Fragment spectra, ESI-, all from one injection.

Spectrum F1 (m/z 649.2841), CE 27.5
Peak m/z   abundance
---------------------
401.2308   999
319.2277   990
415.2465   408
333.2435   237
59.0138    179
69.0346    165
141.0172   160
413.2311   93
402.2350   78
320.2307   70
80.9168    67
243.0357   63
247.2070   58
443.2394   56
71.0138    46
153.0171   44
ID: Small ions: 69.0346 C4H5O-, 59.0138 C2H3O2-.

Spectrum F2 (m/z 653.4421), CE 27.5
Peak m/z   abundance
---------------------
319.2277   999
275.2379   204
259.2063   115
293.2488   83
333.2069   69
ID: Ion formula probably C40H61O7-. Confidence 0.73.
Peak formulas, by exact mass: 259.2063 C18H27O-; 275.2379 C19H31O-; 293.2488 C19H33O2-; 319.2277 C20H31O3-; 333.2069 C20H29O4-

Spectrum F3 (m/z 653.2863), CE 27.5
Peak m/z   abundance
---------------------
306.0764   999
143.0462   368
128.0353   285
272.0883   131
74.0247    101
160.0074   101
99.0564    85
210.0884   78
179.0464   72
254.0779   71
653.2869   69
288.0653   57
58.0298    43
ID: Small ions: 143.0462 C5H7N2O3-, 128.0353 C5H6NO3-, 99.0564 C4H7N2O-, 74.0247 C2H4NO2-.

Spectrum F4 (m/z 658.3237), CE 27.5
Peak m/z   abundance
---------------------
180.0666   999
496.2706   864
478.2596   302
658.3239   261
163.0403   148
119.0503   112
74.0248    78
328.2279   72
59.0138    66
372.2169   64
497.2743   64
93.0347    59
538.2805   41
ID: Likely formula C35H49NO11 ([M-H]-, ion C35H48NO11-). Confidence 0.73.
Peak formulas, by exact mass: 59.0138 C2H3O2-; 74.0248 C2H4NO2-; 93.0347 C6H5O-; 119.0503 C8H7O-; 163.0403 C9H7O3-; 180.0666 C9H10NO3-; 328.2279 C21H30NO2-; 478.2596 C29H36NO5- (loss of C6H12O6); 496.2706 C29H38NO6- (loss of C6H10O5); 538.2805 C31H40NO7- (loss of C4H8O4); 658.3239 C35H48NO11- precursor

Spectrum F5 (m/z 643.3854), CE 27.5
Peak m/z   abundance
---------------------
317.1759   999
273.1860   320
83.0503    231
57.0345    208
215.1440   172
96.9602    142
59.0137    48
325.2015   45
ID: Small ions: 83.0503 C5H7O-, 57.0345 C3H5O-.

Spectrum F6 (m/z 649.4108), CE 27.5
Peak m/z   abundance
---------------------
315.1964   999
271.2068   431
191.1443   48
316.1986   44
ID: Ion formula probably C40H57O7-. Confidence 0.79.
Peak formulas, by exact mass: 191.1443 C13H19O-; 271.2068 C19H27O-; 315.1964 C20H27O3-

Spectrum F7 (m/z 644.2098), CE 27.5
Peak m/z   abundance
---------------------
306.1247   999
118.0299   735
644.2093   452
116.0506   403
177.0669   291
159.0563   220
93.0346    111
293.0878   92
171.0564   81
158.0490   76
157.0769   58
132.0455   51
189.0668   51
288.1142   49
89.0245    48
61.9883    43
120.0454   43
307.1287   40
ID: Small ions: 157.0769 C10H9N2-, 116.0506 C8H6N-, 93.0346 C6H5O-. Candidate ion formulas, none certain: C30H34N3O13- 0.32.

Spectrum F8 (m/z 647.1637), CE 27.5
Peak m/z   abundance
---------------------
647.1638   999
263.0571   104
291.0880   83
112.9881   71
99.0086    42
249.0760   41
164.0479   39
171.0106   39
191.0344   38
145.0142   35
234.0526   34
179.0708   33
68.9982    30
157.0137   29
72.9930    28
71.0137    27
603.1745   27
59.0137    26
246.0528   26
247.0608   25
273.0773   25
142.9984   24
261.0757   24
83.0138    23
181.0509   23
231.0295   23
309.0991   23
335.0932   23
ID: Neutral losses: CO2 to 603.1745. Small ions: 145.0142 C5H5O5-, 142.9984 C5H3O5-, 99.0086 C4H3O3-, 83.0138 C4H3O2-, 72.9930 C2HO3-, 71.0137 C3H3O2-, 59.0137 C2H3O2-. Candidate ion formulas, none certain: C31H27N4O12- 0.14.

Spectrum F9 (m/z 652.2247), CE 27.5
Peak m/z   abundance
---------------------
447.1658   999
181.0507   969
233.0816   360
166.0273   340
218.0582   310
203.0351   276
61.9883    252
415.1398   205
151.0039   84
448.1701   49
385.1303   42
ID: Candidate ion formulas, none certain: C30H38NO15- 0.88. If C30H38NO15-: fragments: 447.1658 C23H27O9-, 415.1398 C22H23O8-, 385.1303 C21H21O7-, 233.0816 C13H13O4-, 203.0351 C11H7O4-, 181.0507 C9H9O4-.

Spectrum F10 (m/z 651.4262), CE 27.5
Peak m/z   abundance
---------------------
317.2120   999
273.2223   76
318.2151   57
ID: Ion formula probably C40H59O7-. Class: Prenol lipids. Confidence 0.82.
Peak formulas, by exact mass: 273.2223 C19H29O-; 317.2120 C20H29O3-

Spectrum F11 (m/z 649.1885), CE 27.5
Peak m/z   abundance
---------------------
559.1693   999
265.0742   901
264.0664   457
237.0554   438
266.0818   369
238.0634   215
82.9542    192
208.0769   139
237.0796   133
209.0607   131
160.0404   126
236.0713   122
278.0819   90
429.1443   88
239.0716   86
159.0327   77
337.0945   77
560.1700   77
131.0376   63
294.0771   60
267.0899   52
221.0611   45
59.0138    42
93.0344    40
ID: Candidate ion formulas, none certain: C29H33N2O15- 0.70. The first would be C29H34N2O15 as [M-H]-. If C29H33N2O15-: assigned ions: 337.0945 C16H17O8-, 294.0771 C17H12NO4-, 278.0819 C17H12NO3-, 266.0818 C16H12NO3-, 264.0664 C16H10NO3-, 239.0716 C15H11O3-, 237.0554 C15H9O3-, 236.0713 C15H10NO2-, 221.0611 C15H9O2-, 209.0607 C14H9O2-, 208.0769 C14H10NO-, 160.0404 C9H6NO2-, 93.0344 C6H5O-, 59.0138 C2H3O2-.

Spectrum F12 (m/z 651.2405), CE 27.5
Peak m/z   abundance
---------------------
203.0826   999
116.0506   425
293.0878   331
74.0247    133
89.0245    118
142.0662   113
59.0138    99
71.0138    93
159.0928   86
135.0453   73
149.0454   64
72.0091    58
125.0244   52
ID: Candidate ion formulas, none certain: C30H39N2O14- 0.56. The first would be C30H40N2O14 as [M-H]-. If C30H39N2O14-: fragments: 293.0878 C11H17O9-, 203.0826 C11H11N2O2-, 159.0928 C10H11N2-, 149.0454 C5H9O5-, 142.0662 C10H8N-, 135.0453 C8H7O2-, 125.0244 C6H5O3-, 116.0506 C8H6N-, 89.0245 C3H5O3-, 74.0247 C2H4NO2-, 72.0091 C2H2NO2-, 71.0138 C3H3O2-, 59.0138 C2H3O2-.

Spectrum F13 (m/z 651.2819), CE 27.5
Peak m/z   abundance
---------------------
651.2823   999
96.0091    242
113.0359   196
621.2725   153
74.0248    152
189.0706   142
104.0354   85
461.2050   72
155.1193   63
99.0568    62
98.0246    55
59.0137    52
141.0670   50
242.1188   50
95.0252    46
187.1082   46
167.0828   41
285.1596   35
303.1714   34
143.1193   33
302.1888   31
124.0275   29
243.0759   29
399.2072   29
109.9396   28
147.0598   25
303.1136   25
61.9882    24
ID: Neutral losses: CH2O to 621.2725. Small ions: 167.0828 C8H11N2O2-, 155.1193 C8H15N2O-, 143.1193 C7H15N2O-, 141.0670 C6H9N2O2-, 113.0359 C4H5N2O2-, 104.0354 C3H6NO3-, 99.0568 C4H7N2O-, 98.0246 C4H4NO2-, 96.0091 C4H2NO2-, 95.0252 C4H3N2O-, 74.0248 C2H4NO2-, 59.0137 C2H3O2-. Often a marker: 74.0248 (glycinate); isomers are possible. Candidate ion formulas, none certain: C29H43N6O9S- 0.22.

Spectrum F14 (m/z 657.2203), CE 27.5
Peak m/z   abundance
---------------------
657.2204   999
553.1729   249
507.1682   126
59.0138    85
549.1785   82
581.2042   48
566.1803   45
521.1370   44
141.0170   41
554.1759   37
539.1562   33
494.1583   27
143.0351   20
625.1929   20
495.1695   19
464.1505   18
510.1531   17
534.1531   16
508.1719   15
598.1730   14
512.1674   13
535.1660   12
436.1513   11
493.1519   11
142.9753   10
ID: Small ions: 143.0351 C6H7O4-, 59.0138 C2H3O2-.

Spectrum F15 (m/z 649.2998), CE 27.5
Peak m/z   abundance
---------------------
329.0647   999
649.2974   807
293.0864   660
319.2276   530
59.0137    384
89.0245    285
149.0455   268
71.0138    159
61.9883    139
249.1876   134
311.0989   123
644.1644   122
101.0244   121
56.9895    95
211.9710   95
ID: Small ions: 149.0455 C5H9O5-, 101.0244 C4H5O3-, 89.0245 C3H5O3-, 71.0138 C3H3O2-, 59.0137 C2H3O2-. Often a marker: 89.0245 (lactate); isomers are possible.

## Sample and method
Source given for the study: Sagittaria trifolia
MS platform: Q Exactive
Dataset: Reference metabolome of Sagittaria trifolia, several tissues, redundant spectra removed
